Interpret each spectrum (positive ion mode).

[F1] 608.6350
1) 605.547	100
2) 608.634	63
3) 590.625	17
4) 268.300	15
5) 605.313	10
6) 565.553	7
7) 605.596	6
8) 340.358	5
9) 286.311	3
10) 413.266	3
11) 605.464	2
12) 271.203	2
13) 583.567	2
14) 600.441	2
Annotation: Composition C40H82NO2+; not identified further. A better scan would help confirm this. Elutes at 9.0 min.

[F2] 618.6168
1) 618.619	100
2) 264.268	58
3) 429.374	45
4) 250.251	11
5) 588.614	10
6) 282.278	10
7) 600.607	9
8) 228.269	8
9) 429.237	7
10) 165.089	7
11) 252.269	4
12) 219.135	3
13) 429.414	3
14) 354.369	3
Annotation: Best ion formula, uncertain: C41H80NO2+. A better scan would help confirm this. Elutes at 8.8 min.
Assigned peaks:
228.269: C15H34N+
252.269: C17H34N+
264.268: C18H34N+
282.278: C18H36NO+
600.607: C41H78NO+ (H2O lost)
618.619: C41H80NO2+ precursor

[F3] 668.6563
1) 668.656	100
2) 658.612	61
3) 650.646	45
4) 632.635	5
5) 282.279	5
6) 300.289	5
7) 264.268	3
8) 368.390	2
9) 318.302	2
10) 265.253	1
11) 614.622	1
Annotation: Composition C42H86NO4+; not identified further. Elutes at 8.8 min.

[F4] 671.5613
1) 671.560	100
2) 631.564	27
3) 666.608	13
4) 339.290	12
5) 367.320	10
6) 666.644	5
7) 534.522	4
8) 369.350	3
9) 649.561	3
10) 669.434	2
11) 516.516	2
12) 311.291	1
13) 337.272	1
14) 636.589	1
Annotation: Best ion formula, uncertain: C41H76NaO5+. Elutes at 8.6 min.

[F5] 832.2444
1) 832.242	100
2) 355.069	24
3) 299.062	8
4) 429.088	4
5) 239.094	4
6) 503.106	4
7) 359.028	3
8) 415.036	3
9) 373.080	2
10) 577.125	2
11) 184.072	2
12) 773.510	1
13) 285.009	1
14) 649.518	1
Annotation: Reads as siloxane background ion. Elutes at 9.1 min.

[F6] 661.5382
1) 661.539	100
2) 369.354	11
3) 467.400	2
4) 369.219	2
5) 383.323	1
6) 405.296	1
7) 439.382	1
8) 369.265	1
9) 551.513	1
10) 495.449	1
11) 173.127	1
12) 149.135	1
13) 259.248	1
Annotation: Best ion formula, uncertain: C39H74NaO6+. This ion alone may not settle the call. Elutes at 8.8 min.

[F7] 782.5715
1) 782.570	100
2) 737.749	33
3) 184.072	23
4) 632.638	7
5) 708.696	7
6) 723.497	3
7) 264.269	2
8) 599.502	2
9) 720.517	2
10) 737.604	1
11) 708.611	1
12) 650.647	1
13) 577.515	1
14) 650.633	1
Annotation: Composition C44H81NO8P+; not identified further. Elutes at 9.0 min.

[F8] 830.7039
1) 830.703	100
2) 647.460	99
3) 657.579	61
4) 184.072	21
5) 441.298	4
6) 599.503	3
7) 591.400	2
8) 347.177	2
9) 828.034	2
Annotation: Best ion formula, uncertain: C48H97NO7P+. Elutes at 9.1 min.

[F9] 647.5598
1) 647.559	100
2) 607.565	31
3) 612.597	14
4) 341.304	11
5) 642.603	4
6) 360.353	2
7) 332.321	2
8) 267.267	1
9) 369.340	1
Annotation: Best ion formula, uncertain: C39H76NaO5+. Elutes at 8.9 min.
Assigned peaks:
341.304: C21H41O3+
647.559: C39H76NaO5+ precursor

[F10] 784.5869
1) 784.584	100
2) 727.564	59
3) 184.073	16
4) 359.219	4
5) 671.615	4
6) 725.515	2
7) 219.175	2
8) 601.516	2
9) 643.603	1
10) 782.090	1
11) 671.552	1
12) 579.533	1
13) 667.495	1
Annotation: Ion C44H83NO8P+, likely [M+H]+ of C44H82NO8P; structure open. Elutes at 8.6 min.
Assigned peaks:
184.073: C5H15NO4P+
359.219: C15H36O7P+
725.515: C41H74O8P+ (C3H9N lost)
727.564: C42H80O7P+ (C2H3NO lost)
784.584: C44H83NO8P+ precursor

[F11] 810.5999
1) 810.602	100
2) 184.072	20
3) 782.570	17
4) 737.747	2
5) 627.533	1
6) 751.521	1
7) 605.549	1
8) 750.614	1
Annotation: Ion C46H85NO8P+, likely [M+H]+ of C46H84NO8P; structure open. Class: Glycerophospholipids. Elutes at 9.0 min.
Assigned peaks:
184.072: C5H15NO4P+
627.533: C41H71O4+
782.570: C44H81NO8P+ (C2H4 lost)
810.602: C46H85NO8P+ precursor

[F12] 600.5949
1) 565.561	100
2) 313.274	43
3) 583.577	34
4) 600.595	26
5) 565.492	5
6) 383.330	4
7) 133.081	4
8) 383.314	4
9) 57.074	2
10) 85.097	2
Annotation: Best ion formula, uncertain: C37H78NO4+. A better scan would help confirm this. Elutes at 9.0 min.

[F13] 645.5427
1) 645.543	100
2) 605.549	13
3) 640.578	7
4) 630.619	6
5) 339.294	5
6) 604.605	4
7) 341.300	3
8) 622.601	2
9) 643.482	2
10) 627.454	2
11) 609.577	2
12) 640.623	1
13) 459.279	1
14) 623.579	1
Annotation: Composition C39H74NaO5+; not identified further. This ion alone may not settle the call. Elutes at 8.5 min.

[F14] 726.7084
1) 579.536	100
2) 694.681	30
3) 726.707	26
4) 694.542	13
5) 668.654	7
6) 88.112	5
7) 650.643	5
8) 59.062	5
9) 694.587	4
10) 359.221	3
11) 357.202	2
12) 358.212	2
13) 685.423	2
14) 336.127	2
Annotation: Best ion formula, uncertain: C49H92NO2+. A better scan would help confirm this. Some main peaks are unassigned, so the spectrum may be mixed. Elutes at 8.8 min.

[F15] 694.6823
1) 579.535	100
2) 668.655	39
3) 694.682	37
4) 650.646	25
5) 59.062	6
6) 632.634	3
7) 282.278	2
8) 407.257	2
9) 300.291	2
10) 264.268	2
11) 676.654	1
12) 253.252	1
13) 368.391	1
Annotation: Reads as inorganic or metal-containing ion. Elutes at 8.8 min.

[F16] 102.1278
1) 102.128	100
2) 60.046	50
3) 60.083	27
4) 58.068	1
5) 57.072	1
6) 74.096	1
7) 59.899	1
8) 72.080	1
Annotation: Best ion formula, uncertain: C6H16N+. Elutes at 8.6 min.

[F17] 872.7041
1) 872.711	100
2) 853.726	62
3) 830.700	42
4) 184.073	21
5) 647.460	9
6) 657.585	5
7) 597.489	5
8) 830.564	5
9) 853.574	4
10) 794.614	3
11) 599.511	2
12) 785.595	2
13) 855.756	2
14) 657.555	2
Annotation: Best ion formula, uncertain: C50H99NO8P+. A better scan would help confirm this. Elutes at 9.1 min.

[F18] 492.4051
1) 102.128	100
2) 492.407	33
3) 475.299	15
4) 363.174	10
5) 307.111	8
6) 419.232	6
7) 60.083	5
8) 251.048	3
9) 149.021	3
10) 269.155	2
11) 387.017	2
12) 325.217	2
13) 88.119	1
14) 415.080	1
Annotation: Composition C30H54NO4+; not identified further. A better scan would help confirm this. Elutes at 8.7 min.

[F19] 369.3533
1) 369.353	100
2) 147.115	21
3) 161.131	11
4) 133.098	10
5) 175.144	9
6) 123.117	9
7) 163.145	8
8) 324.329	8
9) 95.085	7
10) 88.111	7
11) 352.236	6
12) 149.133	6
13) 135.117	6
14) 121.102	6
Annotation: Best ion formula, uncertain: C27H45+. Elutes at 8.8 min.

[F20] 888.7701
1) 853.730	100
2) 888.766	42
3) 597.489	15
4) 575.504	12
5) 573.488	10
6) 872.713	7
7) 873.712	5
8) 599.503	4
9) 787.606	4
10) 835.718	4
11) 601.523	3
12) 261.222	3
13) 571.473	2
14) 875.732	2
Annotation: Ion C55H102NO7+, likely [M+NH4]+ of C55H98O7; structure open. Class: Glycerolipids. Elutes at 9.1 min.
Assigned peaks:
573.488: C37H65O4+
575.504: C37H67O4+
599.503: C39H67O4+
853.730: C55H97O6+ (H2O + NH3 lost)
888.766: C55H102NO7+ precursor

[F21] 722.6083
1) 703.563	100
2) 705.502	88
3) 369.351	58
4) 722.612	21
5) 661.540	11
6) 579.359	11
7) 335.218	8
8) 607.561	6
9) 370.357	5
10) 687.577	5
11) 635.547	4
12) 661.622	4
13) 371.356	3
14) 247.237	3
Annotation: Composition C47H80NO4+; not identified further. A better scan would help confirm this. Some main peaks are unassigned, so the spectrum may be mixed. Elutes at 8.9 min.

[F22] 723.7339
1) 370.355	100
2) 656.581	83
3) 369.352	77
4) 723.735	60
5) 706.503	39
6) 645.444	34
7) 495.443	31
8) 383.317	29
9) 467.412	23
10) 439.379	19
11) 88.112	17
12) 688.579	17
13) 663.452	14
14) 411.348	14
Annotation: Fragments with one fitting formula: 88.112 C5H14N+. Formula: undetermined. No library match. Elutes at 8.8 min.

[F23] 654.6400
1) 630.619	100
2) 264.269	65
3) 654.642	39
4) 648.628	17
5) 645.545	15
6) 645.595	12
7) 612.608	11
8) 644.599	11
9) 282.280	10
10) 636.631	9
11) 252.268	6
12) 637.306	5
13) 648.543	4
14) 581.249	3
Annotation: Best ion formula, uncertain: C41H84NO4+. Some main peaks are unassigned, so the spectrum may be mixed. Elutes at 8.6 min.

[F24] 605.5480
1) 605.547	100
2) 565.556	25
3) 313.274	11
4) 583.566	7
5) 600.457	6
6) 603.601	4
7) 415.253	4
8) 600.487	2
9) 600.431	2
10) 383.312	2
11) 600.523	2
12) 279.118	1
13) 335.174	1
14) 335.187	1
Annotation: Best ion formula, uncertain: C37H74NaO4+. This ion alone may not settle the call. Elutes at 9.0 min.
Assigned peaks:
313.274: C19H37O3+
383.312: C21H44NaO4+
565.556: C37H73O3+ (HNaO lost)
605.547: C37H74NaO4+ precursor

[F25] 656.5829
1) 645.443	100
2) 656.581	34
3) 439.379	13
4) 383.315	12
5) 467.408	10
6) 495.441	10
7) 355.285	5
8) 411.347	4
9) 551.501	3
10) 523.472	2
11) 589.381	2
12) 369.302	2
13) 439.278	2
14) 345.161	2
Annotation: Composition C39H78NO6+; not identified further. Some main peaks are unassigned, so the spectrum may be mixed. Elutes at 8.8 min.

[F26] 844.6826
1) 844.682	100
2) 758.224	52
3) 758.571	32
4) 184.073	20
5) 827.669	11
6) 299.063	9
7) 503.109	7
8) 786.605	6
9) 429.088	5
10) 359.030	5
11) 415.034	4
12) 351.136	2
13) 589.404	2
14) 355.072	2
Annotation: Best ion formula, uncertain: C48H95NO8P+. Elutes at 8.6 min.

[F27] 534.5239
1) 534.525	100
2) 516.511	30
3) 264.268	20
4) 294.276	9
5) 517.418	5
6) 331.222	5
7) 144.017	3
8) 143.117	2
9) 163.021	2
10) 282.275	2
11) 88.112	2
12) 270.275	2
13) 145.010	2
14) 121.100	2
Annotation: Best ion formula, uncertain: C35H68NO2+. A better scan would help confirm this. Elutes at 8.6 min.
Assigned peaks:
88.112: C5H14N+
264.268: C18H34N+
516.511: C35H66NO+ (H2O lost)
534.525: C35H68NO2+ precursor

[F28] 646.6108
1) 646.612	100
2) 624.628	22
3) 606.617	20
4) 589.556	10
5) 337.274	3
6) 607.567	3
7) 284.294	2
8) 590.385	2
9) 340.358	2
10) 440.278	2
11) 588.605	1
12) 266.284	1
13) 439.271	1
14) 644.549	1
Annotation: Best ion formula, uncertain: C40H81NNaO3+. Elutes at 8.7 min.
Assigned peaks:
266.284: C18H36N+
284.294: C18H38NO+
340.358: C22H46NO+
589.556: C37H74NaO3+ (C3H7N lost)
606.617: C40H80NO2+ (HNaO lost)
646.612: C40H81NNaO3+ precursor

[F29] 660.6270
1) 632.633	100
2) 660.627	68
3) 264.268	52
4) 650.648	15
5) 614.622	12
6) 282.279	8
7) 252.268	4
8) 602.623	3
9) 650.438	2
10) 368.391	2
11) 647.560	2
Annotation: Probably Cer 41:0;O2, C41H83NO3, as [M+Na]+. This ion alone may not settle the call. Elutes at 8.9 min.
Assigned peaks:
252.268: C17H34N+
282.279: C18H36NO+
614.622: C40H81NNaO+ (CH2O2 lost)
632.633: C40H83NNaO2+ (CO lost)
660.627: C41H83NNaO3+ precursor

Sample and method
Organism: Mus musculus
Material: plasma
Time: 10 months
Treatment: maternal Western diet plus BPA
Data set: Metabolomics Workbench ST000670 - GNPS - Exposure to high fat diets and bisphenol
